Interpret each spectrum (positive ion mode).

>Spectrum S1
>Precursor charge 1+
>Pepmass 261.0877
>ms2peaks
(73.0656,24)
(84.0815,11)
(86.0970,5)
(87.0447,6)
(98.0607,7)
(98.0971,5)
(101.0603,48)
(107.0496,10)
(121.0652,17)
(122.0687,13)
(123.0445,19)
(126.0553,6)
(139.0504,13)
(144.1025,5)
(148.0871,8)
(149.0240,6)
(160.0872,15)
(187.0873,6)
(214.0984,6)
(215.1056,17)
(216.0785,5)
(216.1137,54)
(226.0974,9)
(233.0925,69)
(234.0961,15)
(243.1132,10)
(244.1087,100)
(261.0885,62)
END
Precursor loses CO to 233.0925. Fragments with one fitting formula: 139.0504 C6H7N2O2+, 126.0553 C6H8NO2+, 123.0445 C7H7O2+, 121.0652 C8H9O+, 107.0496 C7H7O+, 101.0603 C5H9O2+, 98.0607 C5H8NO+, 87.0447 C4H7O2+, 73.0656 C4H9O+. RT = 3.5 min

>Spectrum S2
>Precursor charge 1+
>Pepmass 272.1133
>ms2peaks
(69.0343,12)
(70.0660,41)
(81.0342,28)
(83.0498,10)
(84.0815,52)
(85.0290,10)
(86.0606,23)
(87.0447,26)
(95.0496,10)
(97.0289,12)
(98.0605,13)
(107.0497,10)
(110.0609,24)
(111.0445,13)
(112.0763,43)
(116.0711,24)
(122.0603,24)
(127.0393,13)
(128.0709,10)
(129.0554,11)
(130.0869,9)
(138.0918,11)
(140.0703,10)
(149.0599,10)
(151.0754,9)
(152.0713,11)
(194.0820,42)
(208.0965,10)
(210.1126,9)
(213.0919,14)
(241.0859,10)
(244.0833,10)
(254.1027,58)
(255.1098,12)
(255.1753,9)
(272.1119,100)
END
Precursor loses H2O to 254.1027, C2H4 to 244.0833, C6H10O5 to 110.0609, C8H13NO5 to 69.0343. Tentative formulas, best first: C12H18NO6+ 0.95. If right, neutral C12H17NO6, [M+H]+. Assuming C12H18NO6+: main product ions: 254.1027 C12H16NO5+, 244.0833 C10H14NO6+, 210.1126 C11H16NO3+, 194.0820 C10H12NO3+, 152.0713 C8H10NO2+, 151.0754 C9H11O2+, 149.0599 C9H9O2+, 138.0918 C8H12NO+, 130.0869 C6H12NO2+, 129.0554 C6H9O3+, 128.0709 C6H10NO2+, 127.0393 C6H7O3+, 122.0603 C7H8NO+, 116.0711 C5H10NO2+, 112.0763 C6H10NO+, 111.0445 C6H7O2+, 110.0609 C6H8NO+, 107.0497 C7H7O+, 98.0605 C5H8NO+, 97.0289 C5H5O2+, 95.0496 C6H7O+, 87.0447 C4H7O2+, 86.0606 C4H8NO+, 85.0290 C4H5O2+, 84.0815 C5H10N+, 83.0498 C5H7O+, 81.0342 C5H5O+, 70.0660 C4H8N+, 69.0343 C4H5O+. RT = 4.0 min

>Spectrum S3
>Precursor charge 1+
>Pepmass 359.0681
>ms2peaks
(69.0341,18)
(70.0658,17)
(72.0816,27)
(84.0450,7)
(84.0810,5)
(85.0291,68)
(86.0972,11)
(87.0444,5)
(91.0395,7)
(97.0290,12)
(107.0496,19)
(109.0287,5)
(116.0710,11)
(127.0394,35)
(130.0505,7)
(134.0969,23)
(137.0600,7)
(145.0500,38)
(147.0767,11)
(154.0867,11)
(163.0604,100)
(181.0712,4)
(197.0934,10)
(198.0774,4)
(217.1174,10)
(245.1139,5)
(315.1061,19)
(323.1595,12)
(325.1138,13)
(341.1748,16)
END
Fragments with one fitting formula: 154.0867 C8H12NO2+, 147.0767 C5H11N2O3+, 145.0500 C6H9O4+, 134.0969 C9H12N+, 130.0505 C5H8NO3+, 127.0394 C6H7O3+, 116.0710 C5H10NO2+, 109.0287 C6H5O2+, 107.0496 C7H7O+, 97.0290 C5H5O2+, 91.0395 C3H7O3+, 87.0444 C4H7O2+, 86.0972 C5H12N+, 85.0291 C4H5O2+, 84.0450 C4H6NO+, 72.0816 C4H10N+, 70.0658 C4H8N+, 69.0341 C4H5O+. Possible markers: 70.0658 (proline immonium). Tentative formulas, best first: C15H16N2NaO5S+ 0.17. RT = 4.1 min

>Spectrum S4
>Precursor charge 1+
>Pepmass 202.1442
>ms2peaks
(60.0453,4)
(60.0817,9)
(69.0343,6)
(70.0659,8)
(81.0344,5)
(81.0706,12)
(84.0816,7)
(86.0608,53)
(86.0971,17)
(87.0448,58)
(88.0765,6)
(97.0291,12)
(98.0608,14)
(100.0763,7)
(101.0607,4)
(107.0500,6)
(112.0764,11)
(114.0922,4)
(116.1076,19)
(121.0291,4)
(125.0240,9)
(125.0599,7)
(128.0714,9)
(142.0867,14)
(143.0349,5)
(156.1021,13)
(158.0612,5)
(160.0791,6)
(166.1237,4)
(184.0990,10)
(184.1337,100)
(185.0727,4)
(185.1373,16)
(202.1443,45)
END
Ion C10H20NO3+, likely [M+H]+ of C10H19NO3; structure open. This scan alone may not settle the call. RT = 4.1 min.
Peak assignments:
  202.1443: C10H20NO3+ (precursor)
  184.1337: C10H18NO2+ loss of H2O
  166.1237: C10H16NO+ loss of 2 H2O
  156.1021: C8H14NO2+ loss of C2H6O
  142.0867: C7H12NO2+ loss of C3H8O
  128.0714: C6H10NO2+ loss of C4H10O
  125.0599: C7H9O2+ loss of C3H11NO
  116.1076: C6H14NO+ loss of C4H6O2
  114.0922: C6H12NO+ loss of C4H8O2
  112.0764: C6H10NO+ loss of C4H10O2
  107.0500: C7H7O+ loss of C3H13NO2
  101.0607: C5H9O2+
  100.0763: C5H10NO+
  98.0608: C5H8NO+
  97.0291: C5H5O2+
  88.0765: C4H10NO+
  87.0448: C4H7O2+
  86.0971: C5H12N+
  86.0608: C4H8NO+
  84.0816: C5H10N+
  81.0706: C6H9+
  81.0344: C5H5O+
  70.0659: C4H8N+
  69.0343: C4H5O+
  60.0817: C3H10N+
  60.0453: C2H6NO+

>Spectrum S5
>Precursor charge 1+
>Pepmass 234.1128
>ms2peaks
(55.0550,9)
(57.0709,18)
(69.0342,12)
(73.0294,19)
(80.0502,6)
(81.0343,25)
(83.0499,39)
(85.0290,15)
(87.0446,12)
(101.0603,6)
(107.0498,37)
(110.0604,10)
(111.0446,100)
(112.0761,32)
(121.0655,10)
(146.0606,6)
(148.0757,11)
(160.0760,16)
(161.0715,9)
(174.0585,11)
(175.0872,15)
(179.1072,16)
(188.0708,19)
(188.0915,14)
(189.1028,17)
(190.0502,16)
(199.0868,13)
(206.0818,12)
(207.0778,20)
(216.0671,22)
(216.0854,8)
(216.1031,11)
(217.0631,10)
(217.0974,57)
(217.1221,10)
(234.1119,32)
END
Ion C13H16NO3+, likely [M+H]+ of C13H15NO3; structure open. RT = 4.2 min.
Peak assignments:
  234.1119: C13H16NO3+ (precursor)
  216.1031: C13H14NO2+ loss of H2O
  206.0818: C11H12NO3+ loss of C2H4
  190.0502: C10H8NO3+ loss of C3H8
  188.0708: C11H10NO2+ loss of C2H6O
  179.1072: C11H15O2+ loss of C2HNO
  160.0760: C10H10NO+ loss of C3H6O2
  148.0757: C9H10NO+ loss of C4H6O2
  146.0606: C9H8NO+ loss of C4H8O2
  121.0655: C8H9O+
  112.0761: C6H10NO+
  111.0446: C6H7O2+
  110.0604: C6H8NO+
  107.0498: C7H7O+
  101.0603: C5H9O2+
  87.0446: C4H7O2+
  85.0290: C4H5O2+
  83.0499: C5H7O+
  81.0343: C5H5O+
  80.0502: C5H6N+
  73.0294: C3H5O2+
  69.0342: C4H5O+
  57.0709: C4H9+
  55.0550: C4H7+

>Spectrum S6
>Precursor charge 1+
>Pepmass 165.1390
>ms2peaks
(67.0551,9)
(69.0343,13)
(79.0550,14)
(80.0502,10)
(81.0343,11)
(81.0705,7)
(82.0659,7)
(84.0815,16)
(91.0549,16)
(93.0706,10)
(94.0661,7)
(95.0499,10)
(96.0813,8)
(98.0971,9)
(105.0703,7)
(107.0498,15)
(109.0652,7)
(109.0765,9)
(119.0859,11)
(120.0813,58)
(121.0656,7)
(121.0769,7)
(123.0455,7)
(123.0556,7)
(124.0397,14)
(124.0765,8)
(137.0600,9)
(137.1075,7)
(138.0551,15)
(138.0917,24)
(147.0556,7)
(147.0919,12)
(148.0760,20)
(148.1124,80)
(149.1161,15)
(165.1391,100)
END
Ion C10H17N2+, likely [M+H]+ of C10H16N2; structure open. RT = 4.0 min.
Peak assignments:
  165.1391: C10H17N2+ (precursor)
  148.1124: C10H14N+ loss of NH3
  137.1075: C8H13N2+ loss of C2H4
  121.0769: C7H9N2+ loss of C3H8
  120.0813: C8H10N+ loss of C2H7N
  119.0859: C9H11+ loss of CH6N2
  109.0765: C6H9N2+ loss of C4H8
  105.0703: C8H9+ loss of C2H8N2
  98.0971: C6H12N+ loss of C4H5N
  96.0813: C6H10N+ loss of C4H7N
  94.0661: C6H8N+ loss of C4H9N
  93.0706: C7H9+ loss of C3H8N2
  91.0549: C7H7+ loss of C3H10N2
  84.0815: C5H10N+ loss of C5H7N
  82.0659: C5H8N+ loss of C5H9N
  81.0705: C6H9+ loss of C4H8N2
  80.0502: C5H6N+ loss of C5H11N
  79.0550: C6H7+ loss of C4H10N2
  67.0551: C5H7+ loss of C5H10N2

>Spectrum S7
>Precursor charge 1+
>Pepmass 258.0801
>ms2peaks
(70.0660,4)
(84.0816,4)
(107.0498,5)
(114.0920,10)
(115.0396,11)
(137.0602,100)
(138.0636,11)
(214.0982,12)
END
[M+H]+ of C11H15NO4S; best candidate, uncertain: COc1cc(CNC(CS)C(=O)O)ccc1O. RT = 3.8 min.
Peak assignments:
  137.0602: C8H9O2+
  115.0396: C5H7O3+
  114.0920: C6H12NO+
  107.0498: C7H7O+
  84.0816: C5H10N+
  70.0660: C4H8N+
Candidates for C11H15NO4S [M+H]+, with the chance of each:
  COc1cc(CNC(CS)C(=O)O)ccc1O: 59%
  other: 41%

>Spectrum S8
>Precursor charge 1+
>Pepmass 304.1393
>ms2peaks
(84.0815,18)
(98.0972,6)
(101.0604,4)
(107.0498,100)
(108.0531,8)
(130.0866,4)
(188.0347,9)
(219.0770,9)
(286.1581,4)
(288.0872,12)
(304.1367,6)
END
Ion C13H22NO7+, likely [M+NH4]+ of C13H18O7; structure open. RT = 3.9 min.
Peak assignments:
  188.0347: C10H6NO3+
  107.0498: C7H7O+
  101.0604: C5H9O2+
Candidates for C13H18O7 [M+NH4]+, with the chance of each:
  Salicin, OCc1ccccc1OC1OC(CO)C(O)C(O)C1O: 20%
  Gastrodin, OCc1ccc(OC2OC(CO)C(O)C(O)C2O)cc1: 6%
  2-hydroxybenzyl beta-d-glucopyranoside, OCC1OC(OCc2ccccc2O)C(O)C(O)C1O: 5%
  other: 69%

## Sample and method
Sample origin: Cyrtopodium glutiniferum
Mass spectrometer: Q Exactive Plus
Study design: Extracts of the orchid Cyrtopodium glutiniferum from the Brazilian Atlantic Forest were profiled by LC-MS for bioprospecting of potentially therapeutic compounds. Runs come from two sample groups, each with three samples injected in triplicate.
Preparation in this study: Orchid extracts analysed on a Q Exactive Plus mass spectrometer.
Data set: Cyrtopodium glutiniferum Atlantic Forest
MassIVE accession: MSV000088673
